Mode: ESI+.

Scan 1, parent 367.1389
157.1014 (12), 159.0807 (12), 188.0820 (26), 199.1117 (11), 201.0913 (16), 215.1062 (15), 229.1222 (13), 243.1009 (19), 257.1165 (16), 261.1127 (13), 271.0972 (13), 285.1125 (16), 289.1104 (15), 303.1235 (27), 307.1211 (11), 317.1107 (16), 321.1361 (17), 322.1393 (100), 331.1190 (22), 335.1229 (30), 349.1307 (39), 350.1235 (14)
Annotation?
Ion C18H23O8+, likely [M+H]+ of C18H22O8; structure open. Retention 4.3 min.

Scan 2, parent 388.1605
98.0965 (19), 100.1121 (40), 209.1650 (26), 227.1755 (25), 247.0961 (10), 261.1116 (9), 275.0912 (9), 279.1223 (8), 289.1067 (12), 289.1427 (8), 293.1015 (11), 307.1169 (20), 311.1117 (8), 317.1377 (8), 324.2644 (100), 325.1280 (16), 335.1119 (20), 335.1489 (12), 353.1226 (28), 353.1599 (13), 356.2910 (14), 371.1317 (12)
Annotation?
Best ion formula, uncertain: C17H26NO9+. Retention 4.3 min.

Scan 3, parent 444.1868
243.1021 (23, C15H15O3+), 257.1172 (28), 285.1121 (36, C17H17O4+ loss of C3H13NO6), 289.1071 (21), 299.1272 (25, C18H19O4+ loss of C2H11NO6), 303.1223 (31, C17H19O5+ loss of C3H11NO5), 313.1069 (32, C18H17O5+ loss of C2H13NO5), 317.1382 (35, C18H21O5+ loss of C2H9NO5), 327.1221 (25, C19H19O5+ loss of CH11NO5), 331.1177 (41, C18H19O6+ loss of C2H11NO4), 345.1332 (58, C19H21O6+ loss of CH9NO4), 349.1284 (36, C18H21O7+ loss of C2H9NO3), 363.1064 (31, C18H19O8+ loss of C2H11NO2), 363.1439 (63, C19H23O7+ loss of CH7NO3), 373.1255 (35), 377.1234 (26, C19H21O8+ loss of CH9NO2), 381.1119 (26), 381.1593 (29), 391.1390 (74, C20H23O8+ loss of 2 H2O + NH3), 409.1092 (26), 409.1523 (100), 427.1656 (30)
What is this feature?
Ion C20H30NO10+, likely [M+NH4]+ of C20H26O10; structure open. (p = 0.97). Retention 4.4 min.

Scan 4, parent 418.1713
217.0859 (28, C13H13O3+), 231.1019 (27), 245.0814 (24), 249.1112 (27, C14H17O4+ loss of C4H11NO6), 259.0966 (35, C15H15O4+ loss of C3H13NO6), 273.1119 (24, C16H17O4+ loss of C2H11NO6), 277.1064 (44, C15H17O5+ loss of C3H11NO5), 287.0906 (32, C16H15O5+ loss of C2H13NO5), 291.1219 (40, C16H19O5+ loss of C2H9NO5), 305.1010 (56, C16H17O6+ loss of C2H11NO4), 309.1321 (27, C16H21O6+ loss of C2H7NO4), 319.1168 (63, C17H19O6+ loss of CH9NO4), 323.1117 (54, C16H19O7+ loss of C2H9NO3), 333.0957 (31, C17H17O7+ loss of CH11NO3), 337.1274 (92, C17H21O7+ loss of CH7NO3), 347.1115 (41, C18H19O7+ loss of H9NO3), 347.1494 (29), 351.1070 (46, C17H19O8+ loss of CH9NO2), 355.1381 (40, C17H23O8+ loss of CH5NO2), 365.1220 (83, C18H21O8+ loss of 2 H2O + NH3), 365.1600 (35), 383.1319 (100)
Annotation?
Ion C18H28NO10+, likely [M+NH4]+ of C18H24O10; structure open. (p = 0.94). Retention 4.4 min.

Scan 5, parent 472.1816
269.1172 (28), 285.1124 (32), 299.1277 (35, C18H19O4+ loss of C3H11NO7), 313.1069 (38, C18H17O5+ loss of C3H13NO6), 315.1217 (29, C18H19O5+ loss of C3H11NO6), 327.1231 (34, C19H19O5+ loss of C2H11NO6), 331.1177 (37, C18H19O6+ loss of C3H11NO5), 341.1017 (33, C19H17O6+ loss of C2H13NO5), 345.1336 (36, C19H21O6+ loss of C2H9NO5), 359.1128 (42, C19H19O7+ loss of C2H11NO4), 373.1277 (59, C20H21O7+ loss of CH9NO4), 373.1664 (34), 377.1217 (47, C19H21O8+ loss of C2H9NO3), 391.1385 (81, C20H23O8+ loss of CH7NO3), 401.1128 (34), 401.1670 (39, C18H27NO9+•), 405.1176 (43, C20H21O9+ loss of CH9NO2), 409.1503 (32, C20H25O9+ loss of CH5NO2), 419.1267 (83), 419.1754 (36), 437.1396 (100), 455.1548 (41, C21H27O11+ loss of NH3)
Which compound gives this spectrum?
Ion formula C21H30NO11+; adduct and structure open. (p = 1.00). Retention 4.5 min.

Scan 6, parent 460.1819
259.0950 (31), 273.1120 (39), 287.0913 (36), 301.1066 (40, C17H17O5+ loss of C3H13NO6), 305.1016 (30), 315.1216 (35, C18H19O5+ loss of C2H11NO6), 319.1175 (48, C17H19O6+ loss of C3H11NO5), 329.1020 (40, C18H17O6+ loss of C2H13NO5), 333.1332 (34, C18H21O6+ loss of C2H9NO5), 347.1127 (57, C18H19O7+ loss of C2H11NO4), 361.1278 (63, C19H21O7+ loss of CH9NO4), 361.1661 (31), 365.1225 (60, C18H21O8+ loss of C2H9NO3), 375.1034 (32), 379.1388 (84, C19H23O8+ loss of CH7NO3), 389.1173 (36), 393.1153 (49), 397.1518 (36), 407.1294 (72), 407.1723 (31), 411.1272 (29, C19H23O10+ loss of CH7NO), 425.1422 (100)
Identity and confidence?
Ion C20H30NO11+, likely [M+NH4]+ of C20H26O11; structure open. A better scan would help confirm this. (p = 0.91). Retention 4.5 min.

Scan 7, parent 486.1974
114.0913 (100), 210.1493 (88, C12H20NO2+), 211.1521 (72), 285.1107 (34), 299.1276 (48), 327.1224 (38, C19H19O5+ loss of C3H13NO6), 338.2143 (41), 341.1388 (40, C20H21O5+ loss of C2H11NO6), 345.1339 (38, C19H21O6+ loss of C3H11NO5), 359.1123 (34, C19H19O7+ loss of C3H13NO4), 359.1500 (39, C20H23O6+ loss of C2H9NO5), 363.1462 (31), 369.1311 (36), 373.1288 (52, C20H21O7+ loss of C2H11NO4), 387.1441 (63, C21H23O7+ loss of CH9NO4), 391.1435 (38), 405.1150 (31), 405.1580 (59), 415.1324 (39), 433.1512 (94, C22H25O9+ loss of 2 H2O + NH3), 447.3458 (33), 451.1649 (86)
Annotation?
Ion formula C22H32NO11+; adduct and structure open. A better scan would help confirm this. (p = 0.98). Retention 4.5 min.

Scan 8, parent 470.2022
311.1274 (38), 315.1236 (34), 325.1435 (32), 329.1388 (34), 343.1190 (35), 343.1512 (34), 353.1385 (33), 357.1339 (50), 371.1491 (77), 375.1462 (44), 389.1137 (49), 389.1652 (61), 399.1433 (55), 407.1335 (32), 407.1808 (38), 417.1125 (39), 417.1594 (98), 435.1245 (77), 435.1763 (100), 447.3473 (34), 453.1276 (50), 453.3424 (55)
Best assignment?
Ion C22H32NO10+, likely [M+NH4]+ of C22H28O10; structure open. Retention 4.5 min.

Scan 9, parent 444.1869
257.1170 (35), 271.0974 (31), 285.1119 (40, C17H17O4+ loss of C3H13NO6), 289.1066 (29), 299.1274 (32, C18H19O4+ loss of C2H11NO6), 303.1223 (49, C17H19O5+ loss of C3H11NO5), 317.1017 (34, C17H17O6+ loss of C3H13NO4), 317.1385 (49, C18H21O5+ loss of C2H9NO5), 327.1221 (31, C19H19O5+ loss of CH11NO5), 331.1174 (58, C18H19O6+ loss of C2H11NO4), 345.1333 (65, C19H21O6+ loss of CH9NO4), 349.1279 (49, C18H21O7+ loss of C2H9NO3), 363.1063 (32, C18H19O8+ loss of C2H11NO2), 363.1437 (85, C19H23O7+ loss of CH7NO3), 373.1278 (49, C20H21O7+ loss of H9NO3), 377.1225 (41, C19H21O8+ loss of CH9NO2), 381.1586 (39), 391.1384 (86, C20H23O8+ loss of 2 H2O + NH3), 391.1775 (29), 409.1090 (29), 409.1514 (100), 427.1636 (36)
Annotation?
Ion C20H30NO10+, likely [M+NH4]+ of C20H26O10; structure open. (p = 0.97). Retention 4.6 min.

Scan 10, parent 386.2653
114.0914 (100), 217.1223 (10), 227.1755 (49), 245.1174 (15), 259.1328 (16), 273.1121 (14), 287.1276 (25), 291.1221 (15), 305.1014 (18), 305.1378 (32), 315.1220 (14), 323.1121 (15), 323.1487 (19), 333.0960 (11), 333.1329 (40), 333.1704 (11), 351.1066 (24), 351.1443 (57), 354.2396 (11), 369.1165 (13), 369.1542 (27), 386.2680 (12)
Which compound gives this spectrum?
Ion C19H36N3O5+, likely [M+H]+ of C19H35N3O5; structure open. Some main peaks are unassigned, so the spectrum may be mixed. Retention 4.6 min.

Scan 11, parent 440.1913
253.1232 (26), 281.1175 (23, C18H17O3+ loss of C3H13NO6), 285.1123 (26), 295.1329 (26, C19H19O3+ loss of C2H11NO6), 299.1277 (27, C18H19O4+ loss of C3H11NO5), 313.1064 (25, C18H17O5+ loss of C3H13NO4), 313.1435 (35, C19H21O4+ loss of C2H9NO5), 327.1229 (27, C19H19O5+ loss of C2H11NO4), 331.1181 (24, C18H19O6+ loss of C3H11NO3), 341.1389 (44, C20H21O5+ loss of CH9NO4), 345.1348 (32, C19H21O6+ loss of C2H9NO3), 359.1120 (36, C19H19O7+ loss of C2H11NO2), 359.1511 (64), 369.1331 (25, C21H21O6+ loss of H9NO3), 377.1166 (30), 377.1645 (43), 387.1015 (25), 387.1440 (65, C21H23O7+ loss of 2 H2O + NH3), 405.1161 (46), 405.1589 (100), 423.1230 (22), 423.1735 (63)
Best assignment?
Ion C21H30NO9+, likely [M+NH4]+ of C21H26O9; structure open. (p = 0.95). Retention 4.6 min.

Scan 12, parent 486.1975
100.1121 (100), 101.1154 (31), 111.0441 (10, C6H7O2+), 182.1537 (15, C11H20NO+), 209.1648 (30), 210.1487 (46, C12H20NO2+), 210.1682 (26), 211.1524 (43), 259.2010 (10), 260.2057 (10), 327.1228 (12, C19H19O5+ loss of C3H13NO6), 345.1335 (10, C19H21O6+ loss of C3H11NO5), 355.1183 (11, C20H19O6+ loss of C2H13NO5), 373.1280 (14, C20H21O7+ loss of C2H11NO4), 387.1429 (13, C21H23O7+ loss of CH9NO4), 391.1429 (11), 405.1569 (14), 415.1331 (10), 433.1485 (24, C22H25O9+ loss of 2 H2O + NH3), 451.1663 (19), 454.3458 (12), 468.3610 (13)
Annotation?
Best ion formula, uncertain: C22H32NO11+. (p = 0.64). Retention 4.6 min.

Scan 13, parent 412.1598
164.1435 (100, C11H18N+), 257.1171 (20, C16H17O3+ loss of C3H9NO6), 285.1132 (20, C17H17O4+ loss of C2H9NO5), 299.1270 (20, C18H19O4+ loss of CH7NO5), 303.1222 (19, C17H19O5+ loss of C2H7NO4), 313.1063 (22, C18H17O5+ loss of CH9NO4), 313.1426 (29), 317.1378 (21, C18H21O5+ loss of CH5NO4), 331.1165 (43, C18H19O6+ loss of CH7NO3), 331.1537 (40), 341.1381 (19), 349.1276 (36, C18H21O7+ loss of CH5NO2), 349.1649 (24), 359.1113 (34, C19H19O7+ loss of 2 H2O + NH3), 359.1491 (50), 377.1216 (67, C19H21O8+ loss of H2O + NH3), 377.1601 (67), 380.1312 (23), 394.1512 (22, C19H24NO8+ loss of H2O), 395.1330 (44, C19H23O9+ loss of NH3), 395.1708 (36), 412.1600 (21, precursor)
Annotation?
Ion formula C19H26NO9+; adduct and structure open. A better scan would help confirm this. (p = 0.96). Retention 4.6 min.

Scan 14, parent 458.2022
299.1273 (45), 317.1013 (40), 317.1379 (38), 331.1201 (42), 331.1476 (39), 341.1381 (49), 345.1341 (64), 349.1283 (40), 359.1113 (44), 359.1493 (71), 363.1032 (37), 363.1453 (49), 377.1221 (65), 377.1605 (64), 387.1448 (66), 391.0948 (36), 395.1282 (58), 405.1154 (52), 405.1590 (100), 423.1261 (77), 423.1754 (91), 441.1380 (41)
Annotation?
Ion formula C21H32NO10+; adduct and structure open. Retention 4.6 min.

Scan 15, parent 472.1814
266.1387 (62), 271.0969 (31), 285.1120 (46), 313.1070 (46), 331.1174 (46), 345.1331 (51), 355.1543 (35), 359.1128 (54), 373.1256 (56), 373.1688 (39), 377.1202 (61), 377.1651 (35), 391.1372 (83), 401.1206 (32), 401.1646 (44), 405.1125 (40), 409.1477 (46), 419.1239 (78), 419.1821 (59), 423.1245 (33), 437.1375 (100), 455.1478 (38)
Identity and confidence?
Ion formula C21H30NO11+; adduct and structure open. Retention 4.7 min.

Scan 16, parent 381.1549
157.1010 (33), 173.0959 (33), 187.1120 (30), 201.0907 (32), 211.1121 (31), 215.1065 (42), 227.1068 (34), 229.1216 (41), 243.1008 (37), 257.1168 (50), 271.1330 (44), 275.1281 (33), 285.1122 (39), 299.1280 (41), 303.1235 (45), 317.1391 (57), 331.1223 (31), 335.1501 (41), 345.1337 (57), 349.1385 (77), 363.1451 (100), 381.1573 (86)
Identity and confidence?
Neutral losses: H2O to 363.1451, 2 H2O to 345.1337, CH2O2 to 335.1501, CH2O2 + H2O to 317.1391. Low-mass fragments fit 157.1010 C12H13+. Formula: undetermined. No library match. Retention 4.7 min.

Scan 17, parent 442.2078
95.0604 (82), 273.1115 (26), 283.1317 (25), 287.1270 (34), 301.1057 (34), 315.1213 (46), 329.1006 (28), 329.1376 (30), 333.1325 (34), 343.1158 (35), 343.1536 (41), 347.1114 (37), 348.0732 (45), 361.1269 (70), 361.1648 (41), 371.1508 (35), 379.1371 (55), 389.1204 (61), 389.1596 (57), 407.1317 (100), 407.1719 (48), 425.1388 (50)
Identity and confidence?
Ion C21H32NO9+, likely [M+NH4]+ of C21H28O9; structure open. Retention 4.7 min.

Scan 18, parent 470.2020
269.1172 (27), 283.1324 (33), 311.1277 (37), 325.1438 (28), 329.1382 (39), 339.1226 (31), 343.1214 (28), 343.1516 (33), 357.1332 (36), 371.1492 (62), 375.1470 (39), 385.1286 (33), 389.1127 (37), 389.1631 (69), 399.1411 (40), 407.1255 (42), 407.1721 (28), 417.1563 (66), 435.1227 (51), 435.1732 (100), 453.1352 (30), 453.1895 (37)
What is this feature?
Ion C22H32NO10+, likely [M+NH4]+ of C22H28O10; structure open. Retention 4.8 min.

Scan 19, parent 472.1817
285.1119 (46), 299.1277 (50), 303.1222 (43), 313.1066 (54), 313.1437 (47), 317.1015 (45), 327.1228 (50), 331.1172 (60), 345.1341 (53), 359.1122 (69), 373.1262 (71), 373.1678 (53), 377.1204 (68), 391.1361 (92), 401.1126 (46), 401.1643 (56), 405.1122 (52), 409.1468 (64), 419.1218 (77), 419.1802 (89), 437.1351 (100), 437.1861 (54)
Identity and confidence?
Ion formula C21H30NO11+; adduct and structure open. Retention 4.8 min.

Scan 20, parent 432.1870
217.0855 (29, C13H13O3+), 231.1017 (37, C14H15O3+), 259.0963 (33), 273.1119 (44, C16H17O4+ loss of C3H13NO6), 277.1070 (31), 287.1278 (31, C17H19O4+ loss of C2H11NO6), 291.1222 (40, C16H19O5+ loss of C3H11NO5), 301.1067 (47, C17H17O5+ loss of C2H13NO5), 305.1016 (33, C16H17O6+ loss of C3H13NO4), 305.1378 (43, C17H21O5+ loss of C2H9NO5), 319.1174 (78, C17H19O6+ loss of C2H11NO4), 333.1329 (59, C18H21O6+ loss of CH9NO4), 337.1279 (68, C17H21O7+ loss of C2H9NO3), 347.1121 (42, C18H19O7+ loss of CH11NO3), 351.1070 (30, C17H19O8+ loss of C2H11NO2), 351.1438 (72, C18H23O7+ loss of CH7NO3), 361.1264 (41), 365.1232 (55, C18H21O8+ loss of CH9NO2), 369.1570 (37), 379.1370 (100), 383.1342 (45, C18H23O9+ loss of CH7NO), 397.1501 (98, C19H25O9+ loss of H2O + NH3)
Annotation?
Ion formula C19H30NO10+; adduct and structure open. (p = 0.95). Retention 4.9 min.

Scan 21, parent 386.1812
157.1015 (19, C12H13+), 217.1224 (19, C14H17O2+ loss of C4H11NO6), 231.1015 (21), 245.1178 (25, C15H17O3+ loss of C3H11NO5), 259.1328 (28, C16H19O3+ loss of C2H9NO5), 273.1132 (36, C16H17O4+ loss of C2H11NO4), 277.1082 (21, C15H17O5+ loss of C3H11NO3), 277.1441 (19, C16H21O4+ loss of C2H7NO4), 287.1286 (42, C17H19O4+ loss of CH9NO4), 291.1237 (31, C16H19O5+ loss of C2H9NO3), 305.1024 (27, C16H17O6+ loss of C2H11NO2), 305.1392 (61, C17H21O5+ loss of CH7NO3), 315.1237 (24, C18H19O5+ loss of H9NO3), 319.1195 (19), 323.1132 (26, C16H19O7+ loss of C2H9NO), 323.1506 (38), 333.1345 (71, C18H21O6+ loss of 2 H2O + NH3), 333.1707 (23), 351.1077 (33), 351.1456 (100), 351.1818 (19), 369.1548 (55, C18H25O8+ loss of NH3)
Identity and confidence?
Ion C18H28NO8+, likely [M+NH4]+ of C18H24O8; structure open. (p = 0.98). Retention 4.9 min.

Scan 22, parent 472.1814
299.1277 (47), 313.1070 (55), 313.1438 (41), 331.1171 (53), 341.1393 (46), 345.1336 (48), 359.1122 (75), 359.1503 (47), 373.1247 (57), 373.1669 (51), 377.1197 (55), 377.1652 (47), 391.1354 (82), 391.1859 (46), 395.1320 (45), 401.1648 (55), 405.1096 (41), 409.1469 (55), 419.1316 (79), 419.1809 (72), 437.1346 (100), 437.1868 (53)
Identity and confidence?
Ion C21H30NO11+, likely [M+NH4]+ of C21H26O11; structure open. Retention 4.9 min.

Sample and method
Source given for the study: environmental samples
Instrument: Q Exactive
Material: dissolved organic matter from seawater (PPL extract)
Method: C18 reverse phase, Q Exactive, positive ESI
Extract: solid phase extraction (PPL), methanol
Study: Lab ETNP 2017 and 2018
MassIVE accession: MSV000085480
